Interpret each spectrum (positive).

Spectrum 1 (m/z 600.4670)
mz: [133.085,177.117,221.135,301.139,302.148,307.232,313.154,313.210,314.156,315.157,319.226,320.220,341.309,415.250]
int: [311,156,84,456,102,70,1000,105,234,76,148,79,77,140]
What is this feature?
Ion formula probably C30H66NO10+. This spectrum alone may not be enough to confirm it. Observed at 7.5 min.

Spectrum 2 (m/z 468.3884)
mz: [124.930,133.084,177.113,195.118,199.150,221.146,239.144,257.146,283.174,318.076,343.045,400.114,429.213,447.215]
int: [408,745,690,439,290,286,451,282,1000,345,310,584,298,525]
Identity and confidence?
Ion formula probably C24H54NO7+. Observed at 7.6 min.

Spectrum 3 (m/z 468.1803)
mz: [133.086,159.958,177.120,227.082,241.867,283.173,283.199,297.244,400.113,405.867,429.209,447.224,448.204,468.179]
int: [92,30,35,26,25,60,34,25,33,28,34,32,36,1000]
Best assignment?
Small ions: 133.086 C6H13O3+. Often a marker: 133.086 (polyethylene glycol unit); isomers are possible. Observed at 7.6 min.

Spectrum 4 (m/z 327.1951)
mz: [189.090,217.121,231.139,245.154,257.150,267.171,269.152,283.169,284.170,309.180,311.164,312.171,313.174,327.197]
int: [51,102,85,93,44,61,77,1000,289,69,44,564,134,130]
ion: ["C12H13O2+","C14H17O2+",null,"C16H21O2+ loss of C5H6O","C17H21O2+ loss of C4H6O",null,"C18H21O2+ loss of C3H6O","C19H23O2+ loss of C2H4O",null,null,"C20H23O3+ loss of CH4","C20H24O3+•",null,"precursor"]
What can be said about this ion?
Ion formula probably C21H27O3+. Estimated probability 0.85. Observed at 7.6 min.

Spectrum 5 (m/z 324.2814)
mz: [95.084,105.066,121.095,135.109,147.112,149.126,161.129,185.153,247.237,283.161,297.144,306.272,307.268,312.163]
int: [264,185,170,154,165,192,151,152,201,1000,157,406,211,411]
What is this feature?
Losses from the precursor: H2O to 306.272. Small ions: 121.095 C4H13N2O2+. Observed at 7.6 min.

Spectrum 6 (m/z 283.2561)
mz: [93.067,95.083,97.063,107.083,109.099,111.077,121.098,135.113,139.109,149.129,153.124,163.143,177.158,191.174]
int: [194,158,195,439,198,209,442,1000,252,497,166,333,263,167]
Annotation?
Unknown. Observed at 7.6 min.

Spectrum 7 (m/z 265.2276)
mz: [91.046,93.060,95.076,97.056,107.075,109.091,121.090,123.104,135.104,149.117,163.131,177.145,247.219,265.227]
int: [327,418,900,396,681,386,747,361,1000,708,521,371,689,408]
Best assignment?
Unassigned. Observed at 7.7 min.

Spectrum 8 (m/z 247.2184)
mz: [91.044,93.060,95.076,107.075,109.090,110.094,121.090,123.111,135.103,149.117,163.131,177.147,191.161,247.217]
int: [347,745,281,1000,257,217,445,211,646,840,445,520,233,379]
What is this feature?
Not annotated. Observed at 7.7 min.

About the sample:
Source: Homo sapiens
MS platform: maXis
Preparation in this study: C18 reversed-phase LC-MS/MS, positive polarity, maXis instrument.
Material: stool
Clinical group: inflammatory bowel disease
Method: C18 LC-MS/MS, positive mode, maXis
Project: IBD Biobank Stool Samples - C18-LC-MS/MS Positive Polarity
Repository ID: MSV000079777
